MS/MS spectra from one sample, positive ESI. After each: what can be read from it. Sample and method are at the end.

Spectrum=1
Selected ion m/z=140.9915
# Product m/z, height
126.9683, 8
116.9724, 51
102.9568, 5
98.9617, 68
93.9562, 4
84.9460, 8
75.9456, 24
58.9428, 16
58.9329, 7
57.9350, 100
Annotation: Likely inorganic or metal-containing ion. Confidence 0.80. RT 728 s.

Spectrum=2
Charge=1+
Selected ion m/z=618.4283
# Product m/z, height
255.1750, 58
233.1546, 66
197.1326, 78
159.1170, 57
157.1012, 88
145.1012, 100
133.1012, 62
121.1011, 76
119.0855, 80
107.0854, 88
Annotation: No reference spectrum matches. No confident formula. Fragments with one fitting formula: 159.1170 C12H15+, 157.1012 C12H13+, 145.1012 C11H13+, 133.1012 C10H13+, 121.1011 C9H13+, 119.0855 C9H11+, 107.0854 C8H11+. RT 723 s.

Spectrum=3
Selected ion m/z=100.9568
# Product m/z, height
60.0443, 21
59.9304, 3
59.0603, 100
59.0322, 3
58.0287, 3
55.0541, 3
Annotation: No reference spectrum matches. No confident formula. RT 743 s.

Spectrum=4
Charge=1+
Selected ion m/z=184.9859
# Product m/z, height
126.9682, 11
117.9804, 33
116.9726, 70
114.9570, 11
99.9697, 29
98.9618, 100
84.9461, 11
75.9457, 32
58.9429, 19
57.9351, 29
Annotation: Likely inorganic or metal-containing ion. Confidence 0.80. RT 722 s.

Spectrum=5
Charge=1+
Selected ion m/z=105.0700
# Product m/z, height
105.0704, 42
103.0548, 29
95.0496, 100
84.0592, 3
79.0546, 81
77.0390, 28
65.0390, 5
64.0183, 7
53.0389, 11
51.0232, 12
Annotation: The ion is C8H9+. Confidence 1.00. RT 721 s.
Fragment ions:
105.0704 C8H9+ (precursor)
79.0546 C6H7+ (loss of C2H2)
77.0390 C6H5+ (loss of C2H4)
65.0390 C5H5+ (loss of C3H4)
53.0389 C4H5+ (loss of C4H4)
51.0232 C4H3+ (loss of C4H6)

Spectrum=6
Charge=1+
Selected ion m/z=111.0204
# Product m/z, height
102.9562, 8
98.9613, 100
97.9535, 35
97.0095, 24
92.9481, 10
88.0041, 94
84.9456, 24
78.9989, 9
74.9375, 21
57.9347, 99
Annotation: Likely inorganic or metal-containing ion. Confidence 0.80. RT 737 s.

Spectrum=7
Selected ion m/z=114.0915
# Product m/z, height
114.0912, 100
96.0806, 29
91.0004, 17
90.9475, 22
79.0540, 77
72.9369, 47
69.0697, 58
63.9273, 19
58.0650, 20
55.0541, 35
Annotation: C6H12NO+; most likely C6H11NO as [M+H]+. No structure assigned. Confidence 0.79. RT 750 s.
Structure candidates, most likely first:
Caprolactam, OC1=NCCCCC1 as [M+H]+ (0.12)
Aminocaproic acid, NCCCCCC(=O)O as [M+H-H2O]+ (0.04)
Leucine, CC(C)CC(N)C(=O)O as [M+H-H2O]+ (0.04)
3-iminohexan-2-one, CCCC(=N)C(C)=O as [M+H]+ (0.03)
none of these (0.77)
Fragment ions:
114.0912 C6H12NO+ (precursor)
96.0806 C6H10N+ (loss of H2O)
79.0540 C6H7+ (loss of H2O + NH3)
69.0697 C5H9+ (loss of CH3NO)
58.0650 C3H8N+ (loss of C3H4O)
55.0541 C4H7+ (loss of C2H5NO)

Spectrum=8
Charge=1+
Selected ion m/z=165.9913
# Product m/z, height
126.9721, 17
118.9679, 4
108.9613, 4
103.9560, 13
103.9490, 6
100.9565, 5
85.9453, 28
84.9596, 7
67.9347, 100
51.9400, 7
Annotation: Likely inorganic or metal-containing ion. Confidence 0.80. RT 746 s.

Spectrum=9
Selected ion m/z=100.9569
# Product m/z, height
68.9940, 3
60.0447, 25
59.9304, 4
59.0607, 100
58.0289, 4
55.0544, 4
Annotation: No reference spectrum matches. No confident formula. RT 716 s.

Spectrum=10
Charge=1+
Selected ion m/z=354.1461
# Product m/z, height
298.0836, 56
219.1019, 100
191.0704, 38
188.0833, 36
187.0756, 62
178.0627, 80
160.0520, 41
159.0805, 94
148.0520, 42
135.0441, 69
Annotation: Reads as calcium adduct ion (CaC15H26N2O5+). Confidence 0.54. RT 737 s.

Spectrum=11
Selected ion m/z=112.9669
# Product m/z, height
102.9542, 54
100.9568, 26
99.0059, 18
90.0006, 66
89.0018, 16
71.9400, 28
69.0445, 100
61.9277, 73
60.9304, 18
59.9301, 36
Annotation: Likely inorganic or metal-containing ion. Confidence 0.80. RT 735 s.

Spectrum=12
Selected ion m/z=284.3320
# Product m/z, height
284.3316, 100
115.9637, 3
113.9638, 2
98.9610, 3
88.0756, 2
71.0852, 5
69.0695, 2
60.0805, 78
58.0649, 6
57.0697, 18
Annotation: Likely cetrimonium, CCCCCCCCCCCCCCCC[N+](C)(C)C or a close isomer (C19H42N, [M]+). Class: Organonitrogen compounds. Confidence 0.75. RT 727 s.
Structure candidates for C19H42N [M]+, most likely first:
cetrimonium, CCCCCCCCCCCCCCCC[N+](C)(C)C (0.75)
none of these (0.25)
Fragment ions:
284.3316 C19H42N+ (precursor)
71.0852 C5H11+
60.0805 C3H10N+
58.0649 C3H8N+
57.0697 C4H9+

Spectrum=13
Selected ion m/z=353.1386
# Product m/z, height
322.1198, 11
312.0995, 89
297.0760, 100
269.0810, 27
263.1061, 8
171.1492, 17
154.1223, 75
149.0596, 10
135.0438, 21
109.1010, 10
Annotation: Tentatively C=CCC12C=C(OC)C(=O)C(OC)=C1OC(c1ccc3c(c1)OCO3)C2C or a related isomer (C21H22O6, [M+H-H2O]+). Confidence 0.54. RT 738 s.
Structure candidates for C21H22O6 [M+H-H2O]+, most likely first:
C=CCC12C=C(OC)C(=O)C(OC)=C1OC(c1ccc3c(c1)OCO3)C2C (0.25)
C=CCC1(OC)C=C2C(=C(OC)C1=O)OC(c1ccc3c(c1)OCO3)C2C (0.08)
C=CCOc1c(OC)cc2c(c1OC)OC(c1ccc3c(c1)OCO3)C2C (0.06)
none of these (0.61)
Fragment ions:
322.1198 C20H18O4+•
312.0995 C18H16O5+•
297.0760 C17H13O5+ (loss of C4H8)
269.0810 C16H13O4+ (loss of C5H8O)
263.1061 C18H15O2+ (loss of C3H6O3)
149.0596 C9H9O2+
135.0438 C8H7O2+
109.1010 C8H13+

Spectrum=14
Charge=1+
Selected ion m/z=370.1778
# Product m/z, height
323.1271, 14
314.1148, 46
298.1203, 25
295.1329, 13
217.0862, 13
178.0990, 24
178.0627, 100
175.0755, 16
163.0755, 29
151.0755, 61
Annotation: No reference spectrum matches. Candidate ion formulas, none certain: C18H29NO5P+ 0.63. If C18H29NO5P+: fragments: 314.1148 C14H21NO5P+, 298.1203 C14H21NO4P+, 178.0627 C6H13NO3P+, 175.0755 C11H11O2+, 163.0755 C10H11O2+, 151.0755 C9H11O2+. Precursor loses C4H8 to 314.1148. RT 725 s.

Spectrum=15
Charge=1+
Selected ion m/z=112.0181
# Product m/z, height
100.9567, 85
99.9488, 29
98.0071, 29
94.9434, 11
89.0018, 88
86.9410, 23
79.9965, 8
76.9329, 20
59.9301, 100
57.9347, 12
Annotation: Likely inorganic or metal-containing ion. Confidence 0.80. RT 746 s.

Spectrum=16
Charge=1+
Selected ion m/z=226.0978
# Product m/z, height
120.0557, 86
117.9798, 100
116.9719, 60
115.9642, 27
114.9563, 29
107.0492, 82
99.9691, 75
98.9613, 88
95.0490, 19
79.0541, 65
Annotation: The ion is C13H12N3O+. Much of the strong signal is not assigned to this ion. RT 740 s.

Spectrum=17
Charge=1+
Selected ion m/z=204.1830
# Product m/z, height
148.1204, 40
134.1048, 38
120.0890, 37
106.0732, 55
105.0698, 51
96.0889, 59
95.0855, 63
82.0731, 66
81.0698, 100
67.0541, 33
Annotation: C15H23+; most likely C15H24O as [M+H-H2O]+. No structure assigned. The selected precursor is its M+1 isotope peak. Confidence 0.90. RT 747 s.

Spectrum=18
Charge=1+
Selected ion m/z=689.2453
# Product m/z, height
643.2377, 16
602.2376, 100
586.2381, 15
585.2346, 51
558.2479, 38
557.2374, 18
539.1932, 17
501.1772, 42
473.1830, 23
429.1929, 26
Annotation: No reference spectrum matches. Candidate ion formulas, none certain: C38H42ClN2O6S+ 0.24. Precursor loses CH2O2 to 643.2377. RT 730 s.

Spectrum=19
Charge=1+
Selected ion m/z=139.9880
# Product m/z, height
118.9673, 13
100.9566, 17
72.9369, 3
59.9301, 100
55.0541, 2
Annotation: Likely inorganic or metal-containing ion. Confidence 0.80. RT 742 s.

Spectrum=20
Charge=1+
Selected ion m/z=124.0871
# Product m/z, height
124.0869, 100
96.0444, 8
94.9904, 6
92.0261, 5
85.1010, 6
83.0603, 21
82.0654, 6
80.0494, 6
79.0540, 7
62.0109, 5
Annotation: The ion is C6H10N3+. RT 725 s.

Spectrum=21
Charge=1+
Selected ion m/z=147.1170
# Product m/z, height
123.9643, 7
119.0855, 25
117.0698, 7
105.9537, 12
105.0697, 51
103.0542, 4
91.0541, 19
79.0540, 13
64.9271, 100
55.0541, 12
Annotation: The ion is C11H15+. Confidence 0.98. RT 720 s.
Fragment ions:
119.0855 C9H11+ (loss of C2H4)
117.0698 C9H9+ (loss of C2H6)
105.0697 C8H9+ (loss of C3H6)
91.0541 C7H7+ (loss of C4H8)
79.0540 C6H7+ (loss of C5H8)
55.0541 C4H7+ (loss of C7H8)

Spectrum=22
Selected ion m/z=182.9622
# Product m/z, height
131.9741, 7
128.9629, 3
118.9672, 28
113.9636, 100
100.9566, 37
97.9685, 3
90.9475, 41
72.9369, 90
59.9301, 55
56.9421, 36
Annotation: Likely inorganic or metal-containing ion. Confidence 0.80. RT 747 s.

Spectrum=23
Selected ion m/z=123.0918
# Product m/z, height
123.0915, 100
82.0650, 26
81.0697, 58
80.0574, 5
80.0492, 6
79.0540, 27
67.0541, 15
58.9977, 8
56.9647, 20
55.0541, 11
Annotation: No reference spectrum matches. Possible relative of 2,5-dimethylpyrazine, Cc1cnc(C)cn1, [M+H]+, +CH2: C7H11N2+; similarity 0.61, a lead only. Candidate ion formulas, none certain: C7H11N2+ 0.43. Fragments with one fitting formula: 82.0650 C5H8N+, 81.0697 C6H9+, 80.0492 C5H6N+, 79.0540 C6H7+, 67.0541 C5H7+, 55.0541 C4H7+. RT 747 s.

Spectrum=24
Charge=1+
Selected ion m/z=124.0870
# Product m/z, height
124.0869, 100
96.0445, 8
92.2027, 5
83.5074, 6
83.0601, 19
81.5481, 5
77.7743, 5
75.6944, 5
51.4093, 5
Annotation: The ion is C6H10N3+. This scan alone may not settle the call. RT 739 s.

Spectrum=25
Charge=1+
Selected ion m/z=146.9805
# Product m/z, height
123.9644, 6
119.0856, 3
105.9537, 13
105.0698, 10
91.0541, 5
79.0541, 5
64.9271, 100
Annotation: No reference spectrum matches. No confident formula. RT 739 s.

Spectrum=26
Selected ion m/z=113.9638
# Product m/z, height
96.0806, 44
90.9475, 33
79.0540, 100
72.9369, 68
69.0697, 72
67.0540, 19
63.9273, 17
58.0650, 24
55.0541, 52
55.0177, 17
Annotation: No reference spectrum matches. No confident formula. RT 728 s.

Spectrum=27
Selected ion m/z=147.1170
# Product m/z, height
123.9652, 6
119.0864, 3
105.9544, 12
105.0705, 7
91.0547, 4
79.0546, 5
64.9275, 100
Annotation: The ion is C11H15+. Much of the strong signal is not assigned to this ion. RT 740 s.

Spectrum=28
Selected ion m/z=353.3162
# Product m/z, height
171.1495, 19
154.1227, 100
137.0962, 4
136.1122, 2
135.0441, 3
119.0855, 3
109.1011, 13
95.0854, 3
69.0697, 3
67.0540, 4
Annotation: C21H41N2O2+; most likely C21H40N2O2 as [M+H]+. No structure assigned. Confidence 0.89. RT 730 s.
Fragment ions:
171.1495 C9H19N2O+
154.1227 C9H16NO+
137.0962 C9H13O+
109.1011 C8H13+
67.0540 C5H7+

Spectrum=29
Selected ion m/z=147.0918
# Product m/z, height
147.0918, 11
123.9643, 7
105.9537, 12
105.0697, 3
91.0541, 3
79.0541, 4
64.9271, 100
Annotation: Best ion formula, uncertain: C9H11N2+. This spectrum alone may not be enough to confirm it. Much of the strong signal is not assigned to this ion. RT 753 s.

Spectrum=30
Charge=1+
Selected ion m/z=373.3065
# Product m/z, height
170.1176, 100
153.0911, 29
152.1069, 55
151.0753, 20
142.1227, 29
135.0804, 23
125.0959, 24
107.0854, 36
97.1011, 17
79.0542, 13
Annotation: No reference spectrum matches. Candidate ion formulas, none certain: C20H41N2O4+ 0.72. If C20H41N2O4+: fragments: 170.1176 C9H16NO2+, 153.0911 C9H13O2+, 152.1069 C9H14NO+, 151.0753 C9H11O2+, 142.1227 C8H16NO+, 135.0804 C9H11O+, 125.0959 C8H13O+, 107.0854 C8H11+, 97.1011 C7H13+, 79.0542 C6H7+. RT 722 s.

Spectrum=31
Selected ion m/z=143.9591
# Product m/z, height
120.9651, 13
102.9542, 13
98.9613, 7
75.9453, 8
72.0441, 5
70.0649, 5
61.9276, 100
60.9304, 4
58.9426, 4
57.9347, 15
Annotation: Likely inorganic or metal-containing ion. Confidence 0.80. RT 743 s.

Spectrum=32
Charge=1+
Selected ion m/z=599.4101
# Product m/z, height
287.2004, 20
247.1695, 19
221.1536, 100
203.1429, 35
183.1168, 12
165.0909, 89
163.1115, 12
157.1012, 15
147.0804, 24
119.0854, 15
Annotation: Best ion formula, uncertain: C40H55O4+. Confidence 0.81. RT 716 s.
Fragment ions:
287.2004 C19H27O2+
247.1695 C16H23O2+
221.1536 C14H21O2+
203.1429 C14H19O+
183.1168 C14H15+
165.0909 C10H13O2+
163.1115 C11H15O+
157.1012 C12H13+
147.0804 C10H11O+
119.0854 C9H11+

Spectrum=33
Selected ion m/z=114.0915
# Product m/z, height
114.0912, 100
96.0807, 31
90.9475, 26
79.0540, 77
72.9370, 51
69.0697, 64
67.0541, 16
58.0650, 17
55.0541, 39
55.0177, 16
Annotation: C6H12NO+; most likely C6H11NO as [M+H]+. No structure assigned. Confidence 0.79. RT 729 s.
Structure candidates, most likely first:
Caprolactam, OC1=NCCCCC1 as [M+H]+ (0.12)
Aminocaproic acid, NCCCCCC(=O)O as [M+H-H2O]+ (0.04)
Leucine, CC(C)CC(N)C(=O)O as [M+H-H2O]+ (0.04)
3-iminohexan-2-one, CCCC(=N)C(C)=O as [M+H]+ (0.03)
none of these (0.77)
Fragment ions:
114.0912 C6H12NO+ (precursor)
96.0807 C6H10N+ (loss of H2O)
79.0540 C6H7+ (loss of H2O + NH3)
69.0697 C5H9+ (loss of CH3NO)
67.0541 C5H7+ (loss of CH5NO)
58.0650 C3H8N+ (loss of C3H4O)
55.0541 C4H7+ (loss of C2H5NO)
55.0177 C3H3O+ (loss of C3H9N)

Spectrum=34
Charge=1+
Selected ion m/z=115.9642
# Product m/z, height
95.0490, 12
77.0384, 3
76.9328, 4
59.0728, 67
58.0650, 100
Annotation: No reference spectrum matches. No confident formula. RT 748 s.

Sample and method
Species: Piper
Acquired on: Orbitrap ID-X
Preparation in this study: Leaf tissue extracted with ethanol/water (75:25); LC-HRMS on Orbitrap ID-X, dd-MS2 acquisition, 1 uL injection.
Material: leaf
Extract: ethanol/water 75:25
Method: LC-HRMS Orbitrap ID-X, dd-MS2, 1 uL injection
Dataset: Piper Plants LC-HRMS Screening
Accession: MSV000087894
